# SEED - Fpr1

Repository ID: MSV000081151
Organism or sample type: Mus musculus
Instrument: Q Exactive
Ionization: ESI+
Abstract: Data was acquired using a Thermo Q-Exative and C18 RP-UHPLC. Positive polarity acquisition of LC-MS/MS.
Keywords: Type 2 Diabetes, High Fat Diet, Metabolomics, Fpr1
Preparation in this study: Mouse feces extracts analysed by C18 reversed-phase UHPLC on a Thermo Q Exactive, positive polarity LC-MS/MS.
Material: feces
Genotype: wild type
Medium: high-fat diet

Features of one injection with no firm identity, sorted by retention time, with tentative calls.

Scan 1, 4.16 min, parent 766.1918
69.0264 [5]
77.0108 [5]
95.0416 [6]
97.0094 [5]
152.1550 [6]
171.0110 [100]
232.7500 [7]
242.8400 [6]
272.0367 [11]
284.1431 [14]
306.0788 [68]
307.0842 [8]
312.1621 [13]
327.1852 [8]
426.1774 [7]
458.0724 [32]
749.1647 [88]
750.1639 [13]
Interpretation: Likely Acid Blue 9, CCN(Cc1cccc(S(=O)(=O)O)c1)c1ccc(C(=C2C=CC(=[N+](CC)Cc3cccc(S(=O)(=O)[O-])c3)C=C2)c2ccccc2S(=O)(=O)O)cc1 (C37H36N2O9S3, [M+NH4]+). Likely class: Benzene and substituted derivatives. Estimated probability 0.71.
Fragment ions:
m/z 750.1639 C36H36N3O9S3+ (CH4 lost)
m/z 749.1647 C37H37N2O9S3+ (NH3 lost)
m/z 312.1621 C16H26NO3S+
m/z 171.0110 C7H7O3S+
Possible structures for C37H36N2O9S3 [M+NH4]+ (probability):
Acid Blue 9, CCN(Cc1cccc(S(=O)(=O)O)c1)c1ccc(C(=C2C=CC(=[N+](CC)Cc3cccc(S(=O)(=O)[O-])c3)C=C2)c2ccccc2S(=O)(=O)O)cc1 71%
CCN(Cc1ccccc1S(=O)(=O)O)c1ccc(C(=C2C=CC(=[N+](CC)Cc3ccccc3S(=O)(=O)O)C=C2)c2ccccc2S(=O)(=O)[O-])cc1 3%
C.I. Acid Green 5, CCN(Cc1cccc(S(=O)(=O)O)c1)c1ccc(C(=C2C=CC(=[N+](CC)Cc3cccc(S(=O)(=O)[O-])c3)C=C2)c2ccc(S(=O)(=O)O)cc2)cc1 3%
something else 23%

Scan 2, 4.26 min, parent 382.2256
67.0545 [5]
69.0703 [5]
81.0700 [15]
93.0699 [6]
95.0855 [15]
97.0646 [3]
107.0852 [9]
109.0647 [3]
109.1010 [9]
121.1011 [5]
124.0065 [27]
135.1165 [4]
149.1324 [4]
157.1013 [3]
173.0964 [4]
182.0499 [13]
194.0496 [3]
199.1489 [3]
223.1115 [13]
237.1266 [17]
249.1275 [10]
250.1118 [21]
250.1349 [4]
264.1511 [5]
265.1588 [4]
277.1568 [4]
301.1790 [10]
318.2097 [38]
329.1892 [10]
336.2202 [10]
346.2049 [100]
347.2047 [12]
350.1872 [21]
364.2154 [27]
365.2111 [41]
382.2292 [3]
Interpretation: Precursor loses H2O to 364.2154, 2 H2O to 346.2049, CH2O2 + H2O to 318.2097. By mass alone: 121.1011 C9H13+, 109.1010 C8H13+, 107.0852 C8H11+, 95.0855 C7H11+, 93.0699 C7H9+, 81.0700 C6H9+, 69.0703 C5H9+.

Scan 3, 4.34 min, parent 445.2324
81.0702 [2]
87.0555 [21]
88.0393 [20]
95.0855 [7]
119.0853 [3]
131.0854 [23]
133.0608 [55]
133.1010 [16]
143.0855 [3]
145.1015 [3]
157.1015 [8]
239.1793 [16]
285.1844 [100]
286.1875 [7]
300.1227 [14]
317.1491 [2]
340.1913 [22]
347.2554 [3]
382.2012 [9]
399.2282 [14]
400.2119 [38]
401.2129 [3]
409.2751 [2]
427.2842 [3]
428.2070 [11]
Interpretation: Ion C24H33N2O6+, likely [M+H]+ of C24H32N2O6; structure open. Estimated probability 0.75.
Fragment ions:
m/z 428.2070 C24H30NO6+ (NH3 lost)
m/z 400.2119 C23H30NO5+ (CH3NO lost)
m/z 399.2282 C23H31N2O4+ (CH2O2 lost)
m/z 382.2012 C23H28NO4+ (CH5NO2 lost)
m/z 340.1913 C21H26NO3+ (C3H7NO3 lost)
m/z 300.1227 C17H18NO4+ (C7H15NO2 lost)
m/z 285.1844 C19H25O2+ (C5H8N2O4 lost)
m/z 239.1793 C18H23+
m/z 157.1015 C12H13+
m/z 133.1010 C10H13+
m/z 133.0608 C4H9N2O3+
m/z 131.0854 C10H11+
m/z 95.0855 C7H11+
m/z 88.0393 C3H6NO2+
m/z 87.0555 C3H7N2O+

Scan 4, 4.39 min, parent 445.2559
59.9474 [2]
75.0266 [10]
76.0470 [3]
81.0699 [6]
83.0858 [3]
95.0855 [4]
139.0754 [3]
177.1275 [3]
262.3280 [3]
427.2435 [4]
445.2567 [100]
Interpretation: Tentative composition C24H38NaO6+. Estimated probability 0.71.
Fragment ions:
m/z 445.2567 precursor
m/z 427.2435 C24H36NaO5+ (H2O lost)
m/z 177.1275 C12H17O+
m/z 139.0754 C8H11O2+
m/z 95.0855 C7H11+
m/z 83.0858 C6H11+
m/z 81.0699 C6H9+

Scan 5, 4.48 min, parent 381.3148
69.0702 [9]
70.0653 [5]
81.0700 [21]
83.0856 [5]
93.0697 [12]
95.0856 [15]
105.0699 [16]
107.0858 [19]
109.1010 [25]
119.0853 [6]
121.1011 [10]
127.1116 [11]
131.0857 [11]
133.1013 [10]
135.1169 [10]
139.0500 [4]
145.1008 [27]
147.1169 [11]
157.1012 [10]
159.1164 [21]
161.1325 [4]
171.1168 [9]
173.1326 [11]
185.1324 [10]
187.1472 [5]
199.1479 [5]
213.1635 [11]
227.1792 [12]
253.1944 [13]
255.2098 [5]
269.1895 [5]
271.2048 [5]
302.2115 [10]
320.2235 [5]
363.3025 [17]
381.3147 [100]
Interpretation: By mass alone: 173.1326 C13H17+, 171.1168 C13H15+, 161.1325 C12H17+, 159.1164 C12H15+, 157.1012 C12H13+, 147.1169 C11H15+, 145.1008 C11H13+, 139.0500 C6H7N2O2+, 135.1169 C10H15+, 133.1013 C10H13+, 131.0857 C10H11+, 127.1116 C8H15O+, 121.1011 C9H13+, 119.0853 C9H11+, 109.1010 C8H13+, 107.0858 C8H11+, 105.0699 C8H9+, 95.0856 C7H11+, 93.0697 C7H9+, 83.0856 C6H11+, 81.0700 C6H9+, 70.0653 C4H8N+, 69.0702 C5H9+.

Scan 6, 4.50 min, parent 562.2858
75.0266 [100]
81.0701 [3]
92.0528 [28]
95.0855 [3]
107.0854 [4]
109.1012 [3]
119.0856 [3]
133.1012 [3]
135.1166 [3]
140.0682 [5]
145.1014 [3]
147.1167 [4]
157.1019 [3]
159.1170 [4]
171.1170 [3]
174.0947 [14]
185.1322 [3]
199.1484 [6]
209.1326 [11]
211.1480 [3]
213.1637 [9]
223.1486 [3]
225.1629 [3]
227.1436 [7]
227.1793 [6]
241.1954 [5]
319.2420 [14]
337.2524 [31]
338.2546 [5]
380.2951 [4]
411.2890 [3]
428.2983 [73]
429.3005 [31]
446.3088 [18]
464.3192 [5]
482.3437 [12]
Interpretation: Ion C27H48NO7S2+, likely [M+H]+ of C27H47NO7S2; structure open. Likely class: Steroids and steroid derivatives. Estimated probability 0.74.
Fragment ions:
m/z 464.3192 C27H46NO3S+ (H2O4S lost)
m/z 337.2524 C24H33O+
m/z 319.2420 C24H31+
m/z 241.1954 C18H25+
m/z 227.1793 C17H23+
m/z 227.1436 C16H19O+
m/z 213.1637 C16H21+
m/z 209.1326 C16H17+
m/z 199.1484 C15H19+
m/z 174.0947 C8H16NOS+
m/z 159.1170 C12H15+
m/z 92.0528 C3H10NS+
m/z 75.0266 C3H7S+
Possible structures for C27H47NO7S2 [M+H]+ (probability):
CSCCNC(=O)CCC(C)C1CCC2C3C(O)CC4CC(OS(=O)(=O)O)CCC4(C)C3CC(O)C12C (in silico) 12%
CSCCNC(=O)CCC(C)C1CCC2C3C(OS(=O)(=O)O)CC4CC(O)CCC4(C)C3CC(O)C12C (in silico) 4%
something else 84%

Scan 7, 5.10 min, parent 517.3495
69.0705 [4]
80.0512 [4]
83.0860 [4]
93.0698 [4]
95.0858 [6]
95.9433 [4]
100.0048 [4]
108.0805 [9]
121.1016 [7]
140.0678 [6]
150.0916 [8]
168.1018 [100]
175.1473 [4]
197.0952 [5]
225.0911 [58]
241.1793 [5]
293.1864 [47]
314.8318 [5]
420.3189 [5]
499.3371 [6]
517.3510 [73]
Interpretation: By mass alone: 150.0916 C9H12NO+, 121.1016 C9H13+, 108.0805 C7H10N+, 95.0858 C7H11+.

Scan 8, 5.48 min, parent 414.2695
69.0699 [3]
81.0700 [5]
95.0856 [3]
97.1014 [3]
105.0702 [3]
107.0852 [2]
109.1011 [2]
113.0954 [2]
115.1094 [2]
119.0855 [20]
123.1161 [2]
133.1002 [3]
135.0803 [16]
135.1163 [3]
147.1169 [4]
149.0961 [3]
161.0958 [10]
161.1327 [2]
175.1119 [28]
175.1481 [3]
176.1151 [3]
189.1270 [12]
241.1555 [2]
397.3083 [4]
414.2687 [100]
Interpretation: Tentative composition C24H38NaO4+. What was isolated is the M+1 isotope of that ion. Estimated probability 0.58.

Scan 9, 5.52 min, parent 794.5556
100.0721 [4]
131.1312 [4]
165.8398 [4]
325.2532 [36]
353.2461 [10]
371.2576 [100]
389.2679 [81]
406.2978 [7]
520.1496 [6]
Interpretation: [2M+NH4]+ of C24H36O4; best candidate, uncertain: 3,12-Diketocholanic acid, CC(CCC(=O)O)C1CCC2C3CCC4CC(=O)CCC4(C)C3CC(=O)C12C. Likely class: Steroids and steroid derivatives. This ion alone may not settle the call. Estimated probability 0.61.
Fragment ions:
m/z 389.2679 C24H37O4+
m/z 371.2576 C24H35O3+
m/z 353.2461 C24H33O2+
m/z 325.2532 C23H33O+

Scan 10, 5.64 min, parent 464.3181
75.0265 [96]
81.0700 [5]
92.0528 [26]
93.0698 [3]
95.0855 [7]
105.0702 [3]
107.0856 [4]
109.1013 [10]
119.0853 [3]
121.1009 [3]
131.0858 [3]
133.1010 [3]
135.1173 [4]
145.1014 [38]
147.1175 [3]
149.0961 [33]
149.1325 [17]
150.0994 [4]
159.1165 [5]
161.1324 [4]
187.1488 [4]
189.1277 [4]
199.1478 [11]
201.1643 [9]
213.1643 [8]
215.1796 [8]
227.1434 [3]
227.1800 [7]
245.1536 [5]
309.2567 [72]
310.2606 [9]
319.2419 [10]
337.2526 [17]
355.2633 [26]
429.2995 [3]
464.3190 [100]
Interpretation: Ion C27H46NO3S+, likely [M+H]+ of C27H45NO3S; structure open. Estimated probability 0.75.
Fragment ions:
m/z 464.3190 precursor
m/z 355.2633 C24H35O2+ (C3H11NOS lost)
m/z 337.2526 C24H33O+ (C3H13NO2S lost)
m/z 319.2419 C24H31+ (C3H15NO3S lost)
m/z 309.2567 C23H33+ (C4H13NO3S lost)
m/z 245.1536 C16H21O2+
m/z 227.1800 C17H23+
m/z 215.1796 C16H23+
m/z 213.1643 C16H21+
m/z 201.1643 C15H21+
m/z 199.1478 C15H19+
m/z 161.1324 C12H17+
m/z 159.1165 C12H15+
m/z 149.1325 C11H17+
m/z 149.0961 C10H13O+
m/z 145.1014 C11H13+
m/z 135.1173 C10H15+
m/z 109.1013 C8H13+
m/z 107.0856 C8H11+
m/z 95.0855 C7H11+
m/z 92.0528 C3H10NS+
m/z 81.0700 C6H9+
m/z 75.0265 C3H7S+
Possible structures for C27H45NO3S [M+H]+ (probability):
CSCCNC(=O)CCC(C)C1CCC2C3CCC4CC(O)CCC4(C)C3CC(=O)C12C (in silico) 22%
something else 78%

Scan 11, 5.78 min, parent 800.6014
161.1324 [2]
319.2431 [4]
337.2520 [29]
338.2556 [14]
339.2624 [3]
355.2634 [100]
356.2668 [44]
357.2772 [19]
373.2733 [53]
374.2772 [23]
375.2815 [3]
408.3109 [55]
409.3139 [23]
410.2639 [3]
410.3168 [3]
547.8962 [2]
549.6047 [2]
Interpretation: Tentative composition C48H82NO8+. This ion alone may not settle the call. Estimated probability 0.67.
Fragment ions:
m/z 408.3109 C24H42NO4+
m/z 373.2733 C24H37O3+
m/z 357.2772 C24H37O2+
m/z 355.2634 C24H35O2+
m/z 337.2520 C24H33O+

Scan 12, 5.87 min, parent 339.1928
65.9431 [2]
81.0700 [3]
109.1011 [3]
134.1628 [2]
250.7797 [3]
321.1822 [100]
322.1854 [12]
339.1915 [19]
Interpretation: Ion C20H28NaO3+, likely [M+Na]+ of C20H28O3; structure open. Estimated probability 0.90.
Fragment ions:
m/z 339.1915 precursor
m/z 321.1822 C20H26NaO2+ (H2O lost)
Possible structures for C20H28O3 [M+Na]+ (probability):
CC(C)(O)c1ccc2c(c1)CCC1C(C)(C(=O)O)CCCC21C 46%
CC(C)c1ccc2c(c1)C(O)CC1C(C)(C(=O)O)CCCC21C 10%
something else 44%

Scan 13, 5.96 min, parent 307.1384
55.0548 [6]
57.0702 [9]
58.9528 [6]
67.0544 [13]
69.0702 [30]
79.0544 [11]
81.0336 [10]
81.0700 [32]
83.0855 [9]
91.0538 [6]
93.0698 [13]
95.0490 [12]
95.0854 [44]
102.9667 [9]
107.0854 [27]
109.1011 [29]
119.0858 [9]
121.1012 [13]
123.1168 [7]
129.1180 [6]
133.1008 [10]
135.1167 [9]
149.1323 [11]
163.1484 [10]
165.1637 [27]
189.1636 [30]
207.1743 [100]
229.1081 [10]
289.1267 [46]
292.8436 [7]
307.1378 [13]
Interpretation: Tentative composition C13H23O8+. The call may need more than this one scan. Estimated probability 0.63.
Fragment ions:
m/z 307.1378 precursor
m/z 289.1267 C13H21O7+ (H2O lost)
m/z 229.1081 C11H17O5+ (C2H6O3 lost)
m/z 149.1323 C11H17+ (C2H6O8 lost)
m/z 135.1167 C10H15+ (C3H8O8 lost)
m/z 133.1008 C10H13+ (C3H10O8 lost)
m/z 123.1168 C9H15+ (C4H8O8 lost)
m/z 121.1012 C9H13+ (C4H10O8 lost)
m/z 119.0858 C9H11+ (C4H12O8 lost)
m/z 109.1011 C8H13+ (C5H10O8 lost)
m/z 107.0854 C8H11+
m/z 95.0854 C7H11+
m/z 95.0490 C6H7O+
m/z 93.0698 C7H9+
m/z 91.0538 C7H7+
m/z 83.0855 C6H11+
m/z 81.0700 C6H9+
m/z 81.0336 C5H5O+
m/z 79.0544 C6H7+
m/z 69.0702 C5H9+
m/z 67.0544 C5H7+
m/z 57.0702 C4H9+
m/z 55.0548 C4H7+

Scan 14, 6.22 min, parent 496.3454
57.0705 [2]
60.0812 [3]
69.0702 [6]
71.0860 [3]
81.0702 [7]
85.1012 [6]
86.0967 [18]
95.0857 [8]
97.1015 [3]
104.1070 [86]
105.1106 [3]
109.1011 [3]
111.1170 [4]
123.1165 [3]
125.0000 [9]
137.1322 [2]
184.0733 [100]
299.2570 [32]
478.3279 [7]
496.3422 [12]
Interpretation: Formula candidates: C28H50NO4S+, score 0.68. The first would be C28H49NO4S as [M+H]+. Assuming C28H50NO4S+: assigned ions: 299.2570 C18H35O3+, 104.1070 C5H14NO+, 95.0857 C7H11+, 86.0967 C5H12N+, 85.1012 C6H13+, 81.0702 C6H9+, 69.0702 C5H9+.

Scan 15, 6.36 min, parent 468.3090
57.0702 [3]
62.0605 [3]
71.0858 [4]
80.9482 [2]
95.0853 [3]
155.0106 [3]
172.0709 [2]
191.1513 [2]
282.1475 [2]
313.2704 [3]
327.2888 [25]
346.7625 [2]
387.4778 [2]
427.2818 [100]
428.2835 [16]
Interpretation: Tentative composition C22H47NO7P+. The call may need more than this one scan. Estimated probability 0.54.
Fragment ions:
m/z 427.2818 C20H44O7P+ (C2H3N lost)
m/z 327.2888 C20H39O3+ (C2H8NO4P lost)

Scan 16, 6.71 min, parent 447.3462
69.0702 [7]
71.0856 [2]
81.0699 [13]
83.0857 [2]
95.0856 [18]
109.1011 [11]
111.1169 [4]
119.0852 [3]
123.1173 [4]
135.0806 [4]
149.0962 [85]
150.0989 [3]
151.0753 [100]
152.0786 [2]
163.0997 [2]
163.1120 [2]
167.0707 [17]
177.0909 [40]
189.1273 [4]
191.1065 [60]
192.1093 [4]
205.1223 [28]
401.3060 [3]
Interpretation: [M+H]+ of C28H46O4; a weak lead is 13'-Carboxy-gamma-tocopherol, Cc1c(O)cc2c(c1C)OC(C)(CCCC(C)CCCC(C)CCCC(C)C(=O)O)CC2 or something close to it. Estimated probability 0.56.
Fragment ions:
m/z 205.1223 C13H17O2+
m/z 191.1065 C12H15O2+
m/z 189.1273 C13H17O+
m/z 177.0909 C11H13O2+
m/z 167.0707 C9H11O3+
m/z 151.0753 C9H11O2+
m/z 149.0962 C10H13O+
m/z 123.1173 C9H15+
m/z 109.1011 C8H13+
m/z 95.0856 C7H11+
m/z 81.0699 C6H9+
m/z 69.0702 C5H9+
Possible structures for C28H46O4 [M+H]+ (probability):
13'-Carboxy-gamma-tocopherol, Cc1c(O)cc2c(c1C)OC(C)(CCCC(C)CCCC(C)CCCC(C)C(=O)O)CC2 56%
CC1=C(C)C(=O)C(CCC(C)CCCC(C)CCCC(C)CCCC(C)C(=O)O)=CC1=O 7%
COc1cc(C)c2c(c1)CCC(C)(CCCC(C)CCCC(C)CCCC(C)C(=O)O)O2 3%
something else 34%
